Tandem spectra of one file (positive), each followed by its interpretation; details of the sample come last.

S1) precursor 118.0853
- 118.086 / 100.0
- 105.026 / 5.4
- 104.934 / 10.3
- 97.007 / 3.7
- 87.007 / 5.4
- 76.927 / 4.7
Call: Best ion formula, uncertain: C5H12NO2+. This scan alone may not settle the call. Retention 748 s.

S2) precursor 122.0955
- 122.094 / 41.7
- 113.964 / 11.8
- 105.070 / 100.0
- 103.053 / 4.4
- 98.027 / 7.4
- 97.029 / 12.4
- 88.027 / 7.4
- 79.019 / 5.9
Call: Composition C8H12N+; not identified further. This scan alone may not settle the call. Retention 750 s.
Fragment ions: 105.070: C8H9+ (loss of NH3)

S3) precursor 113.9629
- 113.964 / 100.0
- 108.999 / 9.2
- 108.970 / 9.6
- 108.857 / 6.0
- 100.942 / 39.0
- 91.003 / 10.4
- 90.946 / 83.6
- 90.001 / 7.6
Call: Likely iron adduct ion: FeC2H4NO+. This scan alone may not settle the call. Retention 750 s.

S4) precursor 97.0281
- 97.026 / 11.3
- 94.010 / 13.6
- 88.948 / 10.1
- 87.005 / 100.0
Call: Best ion formula, uncertain: C5H5O2+. This scan alone may not settle the call. Retention 750 s.

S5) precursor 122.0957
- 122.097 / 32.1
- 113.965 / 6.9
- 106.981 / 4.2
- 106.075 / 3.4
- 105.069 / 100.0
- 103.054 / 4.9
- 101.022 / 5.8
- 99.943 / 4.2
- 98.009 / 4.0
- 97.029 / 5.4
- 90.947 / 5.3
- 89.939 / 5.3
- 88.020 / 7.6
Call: Composition C8H12N+; not identified further. Class: Benzene and substituted derivatives. This scan alone may not settle the call. Retention 751 s.
Fragment ions: 105.069: C8H9+ (loss of NH3) | 122.097: C8H12N+ precursor

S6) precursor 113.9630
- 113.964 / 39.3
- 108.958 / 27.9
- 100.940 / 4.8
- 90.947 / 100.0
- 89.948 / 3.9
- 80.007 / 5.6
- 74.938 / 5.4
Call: Likely iron adduct ion: FeC2H4NO+. This scan alone may not settle the call. Retention 751 s.

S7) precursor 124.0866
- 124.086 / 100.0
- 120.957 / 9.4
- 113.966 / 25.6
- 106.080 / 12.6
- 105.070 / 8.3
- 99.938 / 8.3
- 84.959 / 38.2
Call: Best ion formula, uncertain: C6H10N3+. This scan alone may not settle the call. Retention 752 s.

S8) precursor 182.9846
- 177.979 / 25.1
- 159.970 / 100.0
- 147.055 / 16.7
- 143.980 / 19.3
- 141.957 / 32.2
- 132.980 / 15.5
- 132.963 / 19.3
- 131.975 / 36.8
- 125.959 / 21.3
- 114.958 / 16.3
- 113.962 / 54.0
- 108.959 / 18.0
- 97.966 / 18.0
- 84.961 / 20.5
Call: Likely inorganic or metal-containing ion. This scan alone may not settle the call. Retention 752 s.

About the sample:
Species: Escherichia coli
Mass spectrometer: maXis 4G
Sample: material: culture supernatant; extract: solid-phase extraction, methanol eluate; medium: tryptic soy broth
Dataset: AMG Bloom Attack
